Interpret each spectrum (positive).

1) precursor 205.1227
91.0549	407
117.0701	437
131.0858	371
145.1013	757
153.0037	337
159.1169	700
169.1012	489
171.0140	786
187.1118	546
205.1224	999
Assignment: Neutral losses: H2O to 187.1118, 2 H2O to 169.1012, CH2O2 to 159.1169, C2H4O2 to 145.1013. Ion formula C13H17O2+; adduct and structure open. (p = 1.00). tR 279 s.

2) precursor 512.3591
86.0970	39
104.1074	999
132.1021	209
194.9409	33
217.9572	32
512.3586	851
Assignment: Candidate ion formulas, none certain: C28H50NO7+ (score 0.53, explains 74%). tR 301 s.

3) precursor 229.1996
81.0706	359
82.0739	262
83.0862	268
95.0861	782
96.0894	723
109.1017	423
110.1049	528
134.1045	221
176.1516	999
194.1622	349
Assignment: Neutral losses: H2O + NH3 to 194.1622. Ion formula C13H26NO2+; adduct and structure open. What was isolated is the M+1 isotope of that ion. tR 549 s.

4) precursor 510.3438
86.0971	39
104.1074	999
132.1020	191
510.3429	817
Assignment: [M+H]+ of C28H47NO7; probably LDGCC 18:4, CCC=CCC=CCC=CCC=CCCCCC(=O)OCC(O)COC(OCC[N+](C)(C)C)C(=O)[O-] or a near isomer. Likely class: Fatty Acyls. (p = 0.78). tR 291 s.
Possible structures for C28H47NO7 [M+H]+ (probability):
- LDGCC 18:4, CCC=CCC=CCC=CCC=CCCCCC(=O)OCC(O)COC(OCC[N+](C)(C)C)C(=O)[O-]: 0.78
- not listed: 0.22

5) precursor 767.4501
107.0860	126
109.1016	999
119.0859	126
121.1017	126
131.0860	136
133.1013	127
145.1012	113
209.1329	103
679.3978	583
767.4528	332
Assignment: Unassigned. tR 508 s.

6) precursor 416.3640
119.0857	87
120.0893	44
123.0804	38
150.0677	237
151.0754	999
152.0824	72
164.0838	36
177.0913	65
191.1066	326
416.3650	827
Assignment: Candidate ion formulas, none certain: C26H46N3O+ (score 0.35, explains 76%). tR 711 s.

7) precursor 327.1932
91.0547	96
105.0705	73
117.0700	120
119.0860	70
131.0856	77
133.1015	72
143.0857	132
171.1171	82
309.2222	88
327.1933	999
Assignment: Candidate ion formulas, none certain: C14H32O6P+ (score 0.17, explains 85%). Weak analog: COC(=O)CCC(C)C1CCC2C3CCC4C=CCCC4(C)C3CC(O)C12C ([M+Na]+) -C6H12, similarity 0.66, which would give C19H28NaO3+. tR 378 s.

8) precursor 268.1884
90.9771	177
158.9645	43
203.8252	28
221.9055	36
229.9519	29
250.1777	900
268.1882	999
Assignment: Neutral losses: H2O to 250.1777. Candidate ion formulas, none certain: C10H26N3O5+ (score 0.09, explains 45%). tR 279 s.

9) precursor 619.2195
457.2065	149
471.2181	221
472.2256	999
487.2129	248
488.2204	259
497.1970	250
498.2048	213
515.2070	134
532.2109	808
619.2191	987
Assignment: Candidate ion formulas, none certain: C34H35O11+ (score 0.15, explains 97%). tR 524 s.

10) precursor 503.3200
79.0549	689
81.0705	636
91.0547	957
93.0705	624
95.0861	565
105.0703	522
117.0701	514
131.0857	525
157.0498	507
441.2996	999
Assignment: Candidate ion formulas, none certain: C30H47O4S+ (score 0.25, explains 100%). tR 337 s.

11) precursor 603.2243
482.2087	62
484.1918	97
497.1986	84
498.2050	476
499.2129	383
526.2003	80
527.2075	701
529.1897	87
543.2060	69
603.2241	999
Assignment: Tentative composition C35H31N4O6+. (p = 0.57). tR 525 s.
Possible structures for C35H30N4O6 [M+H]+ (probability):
- C=CC1=C(C)C2=NC1=CC1=C(C)C3=C(O)C(O)(C(=O)OC)C(=C4N=C(C=c5[nH]c(c(C=C)c5C)=C2)C(C)=C4C=CC(=O)O)C3=N1: 0.46
- not listed: 0.54

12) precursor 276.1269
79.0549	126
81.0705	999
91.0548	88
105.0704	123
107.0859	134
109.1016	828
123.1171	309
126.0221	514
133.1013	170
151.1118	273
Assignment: A weak lead: FA 10:1;O amide of taurine, C12H23NO5S, [M+H-H2O]+. (p = 0.52). tR 309 s.

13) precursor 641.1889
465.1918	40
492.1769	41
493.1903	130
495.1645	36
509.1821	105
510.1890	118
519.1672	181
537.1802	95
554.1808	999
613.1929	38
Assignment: Candidate ion formulas, none certain: C32H33O14+ (score 0.34, explains 80%). tR 395 s.

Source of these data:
Species: Stachytarpheta cayennensis
Mass spectrometer: Q Exactive
Material: plant
Method: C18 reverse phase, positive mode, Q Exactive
Extract: methanol-water (4:1)
Latitude and longitude as deposited: 21.64 N, 158.07 W
Data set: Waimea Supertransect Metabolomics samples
